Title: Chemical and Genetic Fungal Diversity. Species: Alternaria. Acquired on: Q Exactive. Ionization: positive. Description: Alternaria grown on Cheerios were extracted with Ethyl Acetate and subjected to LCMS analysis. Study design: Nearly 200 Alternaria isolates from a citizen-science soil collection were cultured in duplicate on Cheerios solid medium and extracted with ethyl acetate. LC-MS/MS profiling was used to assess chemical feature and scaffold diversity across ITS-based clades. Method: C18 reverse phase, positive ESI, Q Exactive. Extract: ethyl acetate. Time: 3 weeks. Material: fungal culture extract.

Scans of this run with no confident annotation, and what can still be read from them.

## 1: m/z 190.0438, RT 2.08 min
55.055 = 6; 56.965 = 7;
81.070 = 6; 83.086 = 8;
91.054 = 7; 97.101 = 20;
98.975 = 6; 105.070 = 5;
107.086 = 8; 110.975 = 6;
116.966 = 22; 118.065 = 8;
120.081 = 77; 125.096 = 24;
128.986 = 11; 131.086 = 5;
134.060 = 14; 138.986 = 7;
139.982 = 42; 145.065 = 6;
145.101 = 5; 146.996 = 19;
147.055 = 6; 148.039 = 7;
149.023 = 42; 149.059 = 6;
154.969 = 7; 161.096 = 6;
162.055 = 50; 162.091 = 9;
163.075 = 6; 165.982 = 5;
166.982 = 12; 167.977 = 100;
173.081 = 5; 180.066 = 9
Likely calcium adduct ion: CaC5H14N2OS+. Confidence 0.54.

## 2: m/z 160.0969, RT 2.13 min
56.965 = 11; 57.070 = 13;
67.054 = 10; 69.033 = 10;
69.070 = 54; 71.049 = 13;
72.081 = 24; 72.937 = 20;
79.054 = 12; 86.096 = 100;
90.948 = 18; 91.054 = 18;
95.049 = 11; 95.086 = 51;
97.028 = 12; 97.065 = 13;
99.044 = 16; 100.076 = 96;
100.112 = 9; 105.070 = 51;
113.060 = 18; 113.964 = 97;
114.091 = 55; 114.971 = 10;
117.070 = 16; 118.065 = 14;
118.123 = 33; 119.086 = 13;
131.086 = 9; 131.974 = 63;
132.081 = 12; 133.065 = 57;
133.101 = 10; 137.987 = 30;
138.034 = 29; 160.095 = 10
Composition C7H14NO3+; not identified further.

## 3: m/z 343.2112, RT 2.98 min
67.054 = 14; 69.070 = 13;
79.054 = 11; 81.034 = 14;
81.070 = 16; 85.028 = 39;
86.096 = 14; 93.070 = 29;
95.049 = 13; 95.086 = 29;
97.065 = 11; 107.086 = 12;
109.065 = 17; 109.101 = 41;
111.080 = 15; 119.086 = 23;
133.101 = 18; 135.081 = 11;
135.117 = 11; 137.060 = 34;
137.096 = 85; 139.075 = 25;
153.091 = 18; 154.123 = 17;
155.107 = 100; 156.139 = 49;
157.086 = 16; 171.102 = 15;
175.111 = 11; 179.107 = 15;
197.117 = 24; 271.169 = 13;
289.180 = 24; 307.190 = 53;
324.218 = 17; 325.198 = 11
Mass differences fit 2 H2O to 307.190, 3 H2O to 289.180. Low-mass fragments fit 171.102 C9H15O3+, 157.086 C8H13O3+, 156.139 C9H18NO+, 155.107 C9H15O2+, 154.123 C9H16NO+, 137.096 C9H13O+, 137.060 C8H9O2+, 135.117 C10H15+, 135.081 C9H11O+, 119.086 C9H11+, 111.080 C7H11O+, 109.101 C8H13+, 109.065 C7H9O+, 107.086 C8H11+, 97.065 C6H9O+, 95.086 C7H11+, 95.049 C6H7O+, 93.070 C7H9+, 86.096 C5H12N+, 85.028 C4H5O2+, 81.070 C6H9+, 81.034 C5H5O+, 79.054 C6H7+, 69.070 C5H9+, 67.054 C5H7+. Formula: undetermined. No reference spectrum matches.

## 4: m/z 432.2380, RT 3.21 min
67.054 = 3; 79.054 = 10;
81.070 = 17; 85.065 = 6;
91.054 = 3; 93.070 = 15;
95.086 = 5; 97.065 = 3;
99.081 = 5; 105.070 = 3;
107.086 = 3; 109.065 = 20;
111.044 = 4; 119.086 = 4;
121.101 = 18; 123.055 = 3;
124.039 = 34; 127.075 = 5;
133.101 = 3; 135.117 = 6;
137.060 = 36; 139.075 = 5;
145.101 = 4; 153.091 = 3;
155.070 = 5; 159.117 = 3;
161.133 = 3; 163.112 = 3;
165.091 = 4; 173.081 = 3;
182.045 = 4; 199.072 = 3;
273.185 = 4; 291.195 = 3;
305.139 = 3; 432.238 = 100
Tentative formulas, best first: C24H34NO6+ 0.89. Assuming C24H34NO6+: fragments: 305.139 C17H21O5+, 291.195 C18H27O3+, 273.185 C18H25O2+, 182.045 C8H8NO4+, 173.081 C8H13O4+, 165.091 C10H13O2+, 163.112 C11H15O+, 161.133 C12H17+, 159.117 C12H15+, 155.070 C8H11O3+, 153.091 C9H13O2+, 145.101 C11H13+, 139.075 C8H11O2+, 137.060 C8H9O2+, 135.117 C10H15+, 127.075 C7H11O2+, 119.086 C9H11+, 111.044 C6H7O2+, 109.065 C7H9O+, 107.086 C8H11+, 105.070 C8H9+, 99.081 C6H11O+, 97.065 C6H9O+, 95.086 C7H11+, 93.070 C7H9+, 91.054 C7H7+, 85.065 C5H9O+, 81.070 C6H9+, 79.054 C6H7+, 67.054 C5H7+. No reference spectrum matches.

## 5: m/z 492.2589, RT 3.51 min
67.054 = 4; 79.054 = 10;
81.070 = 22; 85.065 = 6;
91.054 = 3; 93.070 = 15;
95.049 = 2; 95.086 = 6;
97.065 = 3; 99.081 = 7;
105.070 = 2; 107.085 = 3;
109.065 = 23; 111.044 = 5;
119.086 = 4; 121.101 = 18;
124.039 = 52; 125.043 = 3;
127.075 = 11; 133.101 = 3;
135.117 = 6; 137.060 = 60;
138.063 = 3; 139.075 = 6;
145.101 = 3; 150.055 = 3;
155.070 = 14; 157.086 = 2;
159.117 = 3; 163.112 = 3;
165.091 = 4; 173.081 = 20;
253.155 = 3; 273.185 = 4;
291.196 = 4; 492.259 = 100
Ion formula probably C26H38NO8+. Confidence 0.78.
Assigned peaks: m/z 67.054 C5H7+; m/z 79.054 C6H7+; m/z 81.070 C6H9+; m/z 85.065 C5H9O+; m/z 91.054 C7H7+; m/z 93.070 C7H9+; m/z 95.049 C6H7O+; m/z 95.086 C7H11+; m/z 97.065 C6H9O+; m/z 99.081 C6H11O+; m/z 105.070 C8H9+; m/z 107.085 C8H11+; m/z 109.065 C7H9O+; m/z 111.044 C6H7O2+; m/z 119.086 C9H11+; m/z 124.039 C6H6NO2+; m/z 127.075 C7H11O2+; m/z 135.117 C10H15+; m/z 137.060 C8H9O2+; m/z 139.075 C8H11O2+; m/z 145.101 C11H13+; m/z 150.055 C8H8NO2+; m/z 155.070 C8H11O3+; m/z 159.117 C12H15+; m/z 163.112 C11H15O+; m/z 165.091 C10H13O2+; m/z 173.081 C8H13O4+; m/z 273.185 C18H25O2+; m/z 291.196 C18H27O3+; m/z 492.259 C26H38NO8+ (precursor)

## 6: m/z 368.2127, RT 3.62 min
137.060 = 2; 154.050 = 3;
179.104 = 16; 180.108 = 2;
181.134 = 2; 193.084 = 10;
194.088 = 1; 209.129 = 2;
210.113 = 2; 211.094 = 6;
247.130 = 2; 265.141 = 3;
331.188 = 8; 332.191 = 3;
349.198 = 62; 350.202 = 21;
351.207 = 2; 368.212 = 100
Ion formula probably C18H32NaO6+. The selected precursor is its M+1 isotope peak. Confidence 0.87.

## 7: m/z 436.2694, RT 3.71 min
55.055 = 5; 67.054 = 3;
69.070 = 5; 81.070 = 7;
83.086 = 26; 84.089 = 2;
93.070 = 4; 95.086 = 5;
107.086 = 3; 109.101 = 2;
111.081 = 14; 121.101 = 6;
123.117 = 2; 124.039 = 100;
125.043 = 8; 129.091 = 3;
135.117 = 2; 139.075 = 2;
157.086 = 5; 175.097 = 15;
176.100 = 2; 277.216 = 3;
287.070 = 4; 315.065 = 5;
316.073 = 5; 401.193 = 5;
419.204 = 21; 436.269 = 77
Ion formula probably C24H38NO6+. Confidence 0.80.
Assigned peaks: m/z 55.055 C4H7+; m/z 69.070 C5H9+; m/z 81.070 C6H9+; m/z 83.086 C6H11+; m/z 95.086 C7H11+; m/z 111.081 C7H11O+; m/z 124.039 C6H6NO2+; m/z 157.086 C8H13O3+; m/z 175.097 C8H15O4+; m/z 436.269 C24H38NO6+ (precursor)

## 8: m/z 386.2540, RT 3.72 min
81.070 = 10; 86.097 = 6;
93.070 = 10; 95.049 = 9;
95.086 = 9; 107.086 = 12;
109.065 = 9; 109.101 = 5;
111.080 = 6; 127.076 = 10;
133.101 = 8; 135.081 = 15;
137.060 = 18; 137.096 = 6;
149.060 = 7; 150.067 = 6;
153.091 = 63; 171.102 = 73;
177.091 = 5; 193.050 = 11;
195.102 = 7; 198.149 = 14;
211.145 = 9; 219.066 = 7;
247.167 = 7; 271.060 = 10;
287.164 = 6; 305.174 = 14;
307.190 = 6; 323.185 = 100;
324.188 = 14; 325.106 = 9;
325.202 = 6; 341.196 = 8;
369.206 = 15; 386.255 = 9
Ion formula probably C20H36NO6+. Confidence 0.84.
Assigned peaks: m/z 81.070 C6H9+; m/z 93.070 C7H9+; m/z 95.049 C6H7O+; m/z 95.086 C7H11+; m/z 107.086 C8H11+; m/z 109.065 C7H9O+; m/z 109.101 C8H13+; m/z 111.080 C7H11O+; m/z 127.076 C7H11O2+; m/z 135.081 C9H11O+; m/z 137.060 C8H9O2+; m/z 137.096 C9H13O+; m/z 149.060 C9H9O2+; m/z 153.091 C9H13O2+; m/z 171.102 C9H15O3+; m/z 177.091 C11H13O2+; m/z 193.050 C10H9O4+; m/z 195.102 C11H15O3+; m/z 198.149 C11H20NO2+; m/z 287.164 C18H23O3+ (loss of C2H13NO3); m/z 305.174 C18H25O4+ (loss of C2H11NO2); m/z 307.190 C18H27O4+ (loss of C2H9NO2); m/z 323.185 C18H27O5+ (loss of C2H9NO); m/z 325.202 C18H29O5+ (loss of C2H7NO); m/z 341.196 C18H29O6+ (loss of C2H7N); m/z 386.255 C20H36NO6+ (precursor)

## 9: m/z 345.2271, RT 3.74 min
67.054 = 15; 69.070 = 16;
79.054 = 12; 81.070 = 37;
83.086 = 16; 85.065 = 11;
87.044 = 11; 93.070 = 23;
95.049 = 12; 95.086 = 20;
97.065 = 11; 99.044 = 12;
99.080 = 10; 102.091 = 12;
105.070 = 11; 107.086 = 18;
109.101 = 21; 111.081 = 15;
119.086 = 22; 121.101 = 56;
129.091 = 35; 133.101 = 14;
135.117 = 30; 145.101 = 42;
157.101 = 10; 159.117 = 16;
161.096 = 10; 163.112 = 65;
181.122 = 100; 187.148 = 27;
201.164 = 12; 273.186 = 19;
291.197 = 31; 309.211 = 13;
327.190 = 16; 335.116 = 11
Ion formula probably C18H33O6+. Confidence 0.71.
Chance of each structure for C18H32O6 [M+H]+: delta14-10-PhytoF, CCC(O)C=CC1OC(C(O)CCCCCCCC(=O)O)CC1O, p=0.07; FA 18:2+4O, CCC(O)C1CC(O)C(C=CC(O)CCCCCCCC(=O)O)O1, p=0.04; other, p=0.89
Assigned peaks: m/z 67.054 C5H7+; m/z 69.070 C5H9+; m/z 79.054 C6H7+; m/z 81.070 C6H9+; m/z 83.086 C6H11+; m/z 85.065 C5H9O+; m/z 87.044 C4H7O2+; m/z 93.070 C7H9+; m/z 95.049 C6H7O+; m/z 95.086 C7H11+; m/z 97.065 C6H9O+; m/z 99.044 C5H7O2+; m/z 99.080 C6H11O+; m/z 105.070 C8H9+; m/z 107.086 C8H11+; m/z 109.101 C8H13+; m/z 111.081 C7H11O+; m/z 119.086 C9H11+; m/z 129.091 C7H13O2+; m/z 135.117 C10H15+; m/z 145.101 C11H13+; m/z 157.101 C12H13+; m/z 159.117 C12H15+; m/z 161.096 C11H13O+; m/z 163.112 C11H15O+; m/z 181.122 C11H17O2+; m/z 187.148 C14H19+; m/z 201.164 C15H21+; m/z 273.186 C18H25O2+ (loss of H8O4); m/z 291.197 C18H27O3+ (loss of 3 H2O)

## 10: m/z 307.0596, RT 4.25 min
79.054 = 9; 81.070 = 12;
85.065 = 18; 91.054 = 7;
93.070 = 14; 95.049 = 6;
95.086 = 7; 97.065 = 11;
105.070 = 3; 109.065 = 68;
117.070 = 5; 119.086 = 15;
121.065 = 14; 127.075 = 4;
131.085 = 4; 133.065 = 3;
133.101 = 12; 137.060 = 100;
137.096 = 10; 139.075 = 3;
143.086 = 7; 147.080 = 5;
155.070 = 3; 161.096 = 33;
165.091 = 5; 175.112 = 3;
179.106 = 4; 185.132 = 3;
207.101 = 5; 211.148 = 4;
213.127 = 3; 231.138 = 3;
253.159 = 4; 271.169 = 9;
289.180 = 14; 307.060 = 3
Ion formula probably C18H11O5+. A better scan would help confirm this.

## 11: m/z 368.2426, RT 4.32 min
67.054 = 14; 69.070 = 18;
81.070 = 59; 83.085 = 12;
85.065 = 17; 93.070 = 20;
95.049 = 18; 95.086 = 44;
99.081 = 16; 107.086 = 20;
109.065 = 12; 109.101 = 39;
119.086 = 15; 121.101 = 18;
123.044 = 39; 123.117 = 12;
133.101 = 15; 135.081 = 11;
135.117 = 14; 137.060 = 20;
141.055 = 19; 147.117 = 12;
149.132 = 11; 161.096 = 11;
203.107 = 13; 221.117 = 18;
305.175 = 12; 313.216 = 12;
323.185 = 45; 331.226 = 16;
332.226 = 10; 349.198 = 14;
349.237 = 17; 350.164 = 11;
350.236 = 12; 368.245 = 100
Ion formula probably C20H34NO5+. Confidence 0.90.
Assigned peaks: m/z 67.054 C5H7+; m/z 69.070 C5H9+; m/z 81.070 C6H9+; m/z 83.085 C6H11+; m/z 85.065 C5H9O+; m/z 93.070 C7H9+; m/z 95.049 C6H7O+; m/z 95.086 C7H11+; m/z 99.081 C6H11O+; m/z 107.086 C8H11+; m/z 109.065 C7H9O+; m/z 109.101 C8H13+; m/z 119.086 C9H11+; m/z 123.044 C7H7O2+; m/z 123.117 C9H15+; m/z 135.081 C9H11O+; m/z 135.117 C10H15+; m/z 137.060 C8H9O2+; m/z 141.055 C7H9O3+; m/z 147.117 C11H15+; m/z 149.132 C11H17+; m/z 161.096 C11H13O+; m/z 221.117 C13H17O3+; m/z 305.175 C18H25O4+ (loss of C2H9NO); m/z 323.185 C18H27O5+ (loss of C2H7N); m/z 368.245 C20H34NO5+ (precursor)

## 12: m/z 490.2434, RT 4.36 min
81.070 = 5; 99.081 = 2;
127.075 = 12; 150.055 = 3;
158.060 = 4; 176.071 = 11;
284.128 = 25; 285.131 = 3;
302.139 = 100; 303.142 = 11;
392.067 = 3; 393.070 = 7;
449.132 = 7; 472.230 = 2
Ion formula probably C26H36NO8+. Confidence 0.78.
Assigned peaks: m/z 81.070 C6H9+; m/z 127.075 C7H11O2+; m/z 158.060 C10H8NO+; m/z 176.071 C10H10NO2+; m/z 284.128 C17H18NO3+; m/z 302.139 C17H20NO4+

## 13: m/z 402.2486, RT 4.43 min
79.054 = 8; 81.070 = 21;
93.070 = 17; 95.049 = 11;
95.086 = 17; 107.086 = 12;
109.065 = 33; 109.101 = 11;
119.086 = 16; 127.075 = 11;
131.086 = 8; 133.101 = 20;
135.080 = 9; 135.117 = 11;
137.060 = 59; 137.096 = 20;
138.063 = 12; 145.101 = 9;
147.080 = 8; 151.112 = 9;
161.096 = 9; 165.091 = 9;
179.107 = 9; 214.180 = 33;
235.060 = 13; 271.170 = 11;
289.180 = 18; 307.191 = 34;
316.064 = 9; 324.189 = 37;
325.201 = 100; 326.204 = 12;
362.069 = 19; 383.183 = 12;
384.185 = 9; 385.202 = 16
Ion formula probably C20H36NO7+. Confidence 0.78.
Assigned peaks: m/z 79.054 C6H7+; m/z 81.070 C6H9+; m/z 93.070 C7H9+; m/z 95.049 C6H7O+; m/z 95.086 C7H11+; m/z 107.086 C8H11+; m/z 109.065 C7H9O+; m/z 109.101 C8H13+; m/z 119.086 C9H11+; m/z 127.075 C7H11O2+; m/z 131.086 C10H11+; m/z 135.080 C9H11O+; m/z 135.117 C10H15+; m/z 137.060 C8H9O2+; m/z 137.096 C9H13O+; m/z 145.101 C11H13+; m/z 147.080 C10H11O+; m/z 151.112 C10H15O+; m/z 161.096 C11H13O+; m/z 165.091 C10H13O2+; m/z 179.107 C11H15O2+; m/z 214.180 C12H24NO2+; m/z 271.170 C18H23O2+; m/z 289.180 C18H25O3+; m/z 307.191 C18H27O4+ (loss of C2H9NO3); m/z 325.201 C18H29O5+ (loss of C2H7NO2)

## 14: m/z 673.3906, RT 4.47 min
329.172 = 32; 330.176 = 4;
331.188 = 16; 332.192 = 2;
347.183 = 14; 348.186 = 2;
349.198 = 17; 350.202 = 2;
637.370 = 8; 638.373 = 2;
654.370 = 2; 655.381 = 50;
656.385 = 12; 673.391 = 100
Mass differences fit H2O to 655.381, 2 H2O to 637.370. Formula: undetermined. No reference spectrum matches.

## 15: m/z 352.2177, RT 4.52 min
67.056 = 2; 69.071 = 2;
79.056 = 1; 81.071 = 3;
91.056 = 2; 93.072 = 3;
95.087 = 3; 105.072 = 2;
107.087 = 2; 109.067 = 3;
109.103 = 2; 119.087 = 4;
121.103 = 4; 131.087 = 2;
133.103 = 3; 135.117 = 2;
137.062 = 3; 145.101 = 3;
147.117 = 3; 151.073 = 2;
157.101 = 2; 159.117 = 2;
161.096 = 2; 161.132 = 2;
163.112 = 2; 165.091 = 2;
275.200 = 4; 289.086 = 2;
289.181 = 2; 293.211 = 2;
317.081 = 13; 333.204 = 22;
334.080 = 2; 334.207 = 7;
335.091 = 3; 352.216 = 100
Ion formula probably C18H32NaO5+. The selected precursor is its M+1 isotope peak.

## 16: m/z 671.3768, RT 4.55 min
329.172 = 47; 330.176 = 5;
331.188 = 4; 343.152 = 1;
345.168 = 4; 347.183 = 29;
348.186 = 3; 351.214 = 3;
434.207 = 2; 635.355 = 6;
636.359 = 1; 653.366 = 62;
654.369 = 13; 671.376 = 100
Ion formula probably C36H56NaO10+. Confidence 0.72.
Assigned peaks: m/z 329.172 C18H26NaO4+; m/z 331.188 C18H28NaO4+; m/z 345.168 C18H26NaO5+; m/z 347.183 C18H28NaO5+; m/z 351.214 C18H32NaO5+; m/z 653.366 C36H54NaO9+ (loss of H2O); m/z 671.376 C36H56NaO10+ (precursor)
